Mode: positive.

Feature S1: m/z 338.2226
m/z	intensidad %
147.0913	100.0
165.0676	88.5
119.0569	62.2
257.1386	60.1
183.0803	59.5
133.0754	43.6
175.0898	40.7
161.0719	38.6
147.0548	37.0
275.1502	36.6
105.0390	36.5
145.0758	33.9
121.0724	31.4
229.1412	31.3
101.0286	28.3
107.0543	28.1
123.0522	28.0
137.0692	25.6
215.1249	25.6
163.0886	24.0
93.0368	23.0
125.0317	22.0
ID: Fragments with one fitting formula: 145.0758 C9H9N2+. Retention time: 151 s.

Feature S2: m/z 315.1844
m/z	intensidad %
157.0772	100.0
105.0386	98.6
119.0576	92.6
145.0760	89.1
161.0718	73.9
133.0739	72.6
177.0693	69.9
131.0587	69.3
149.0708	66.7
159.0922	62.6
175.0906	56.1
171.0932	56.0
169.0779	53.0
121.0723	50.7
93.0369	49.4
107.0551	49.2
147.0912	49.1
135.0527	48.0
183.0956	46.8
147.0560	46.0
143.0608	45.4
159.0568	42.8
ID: Fragments with one fitting formula: 145.0760 C9H9N2+, 143.0608 C9H7N2+. Retention time: 160 s.

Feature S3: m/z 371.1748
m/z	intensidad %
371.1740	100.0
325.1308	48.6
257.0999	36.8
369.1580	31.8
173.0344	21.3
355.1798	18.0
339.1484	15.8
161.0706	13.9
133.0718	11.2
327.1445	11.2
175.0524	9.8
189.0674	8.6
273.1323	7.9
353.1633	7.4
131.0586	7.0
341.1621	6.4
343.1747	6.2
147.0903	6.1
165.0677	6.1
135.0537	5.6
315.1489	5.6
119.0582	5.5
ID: Mass differences fit H2O to 353.1633, CH4O to 339.1484. Retention time: 154 s.

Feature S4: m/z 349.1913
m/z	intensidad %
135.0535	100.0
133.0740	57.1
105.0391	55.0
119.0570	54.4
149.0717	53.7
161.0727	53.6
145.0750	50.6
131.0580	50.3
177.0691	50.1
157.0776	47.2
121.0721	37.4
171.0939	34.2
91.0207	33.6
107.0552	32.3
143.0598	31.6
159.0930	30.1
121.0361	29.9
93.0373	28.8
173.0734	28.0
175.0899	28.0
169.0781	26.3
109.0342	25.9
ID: Fragments with one fitting formula: 143.0598 C9H7N2+. Retention time: 153 s.

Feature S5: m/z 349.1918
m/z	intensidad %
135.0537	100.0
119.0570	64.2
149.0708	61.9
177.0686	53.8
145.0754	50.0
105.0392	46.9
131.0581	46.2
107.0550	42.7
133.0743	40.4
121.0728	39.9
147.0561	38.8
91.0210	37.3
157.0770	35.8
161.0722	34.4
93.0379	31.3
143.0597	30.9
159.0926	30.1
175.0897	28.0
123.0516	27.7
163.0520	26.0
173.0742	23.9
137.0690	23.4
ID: Unknown. Retention time: 151 s.

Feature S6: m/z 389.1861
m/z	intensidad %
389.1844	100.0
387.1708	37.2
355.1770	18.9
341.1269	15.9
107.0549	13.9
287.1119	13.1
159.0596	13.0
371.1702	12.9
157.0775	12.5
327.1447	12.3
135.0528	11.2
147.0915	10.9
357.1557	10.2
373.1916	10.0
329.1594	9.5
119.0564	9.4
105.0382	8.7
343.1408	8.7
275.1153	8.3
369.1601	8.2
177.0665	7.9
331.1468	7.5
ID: Unassigned. Retention time: 156 s.

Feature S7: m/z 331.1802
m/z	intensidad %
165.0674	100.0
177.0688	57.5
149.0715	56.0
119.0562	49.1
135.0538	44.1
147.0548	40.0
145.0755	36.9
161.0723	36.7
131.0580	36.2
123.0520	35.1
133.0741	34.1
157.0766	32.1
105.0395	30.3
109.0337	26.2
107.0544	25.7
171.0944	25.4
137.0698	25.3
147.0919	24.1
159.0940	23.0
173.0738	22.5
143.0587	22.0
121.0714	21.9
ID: Fragments with one fitting formula: 147.0548 C8H7N2O+, 145.0755 C9H9N2+. Retention time: 160 s.

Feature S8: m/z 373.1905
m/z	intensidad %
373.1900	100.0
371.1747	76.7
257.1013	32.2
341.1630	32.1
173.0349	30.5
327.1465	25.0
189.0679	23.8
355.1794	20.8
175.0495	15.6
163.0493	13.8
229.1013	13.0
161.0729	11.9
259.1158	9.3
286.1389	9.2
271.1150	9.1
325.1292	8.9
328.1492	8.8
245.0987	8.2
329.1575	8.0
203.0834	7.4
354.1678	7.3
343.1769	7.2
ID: Mass differences fit H2O to 355.1794, CH4O to 341.1630. Retention time: 151 s.

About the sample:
Species: Sarcophyton trocheliophorum
Acquired on: maXis
Run details: setting: West Channel; method: C18 reverse phase, ESI positive, maXis; latitude and longitude as deposited: 7.54 N, 134.47 E; material: soft coral crude extract; extract: dichloromethane-methanol (1:1)
Data set: Sarcophyton coral samples from Palau
